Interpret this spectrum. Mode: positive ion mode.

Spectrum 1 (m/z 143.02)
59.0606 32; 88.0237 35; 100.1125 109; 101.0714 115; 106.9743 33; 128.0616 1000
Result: No confident formula. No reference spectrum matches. tR 3.6 min.

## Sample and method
Organism or sample type: Homo sapiens
MS platform: Q Exactive
Preparation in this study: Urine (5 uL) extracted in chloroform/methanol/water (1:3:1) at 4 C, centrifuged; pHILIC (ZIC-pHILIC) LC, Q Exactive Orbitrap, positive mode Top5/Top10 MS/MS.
Extract: chloroform/methanol/water (1:3:1)
Method: pHILIC, Q Exactive, positive mode MS/MS
Clinical group: resistant hypertension patients
Material: urine
Smoking: NonSmoker
Project: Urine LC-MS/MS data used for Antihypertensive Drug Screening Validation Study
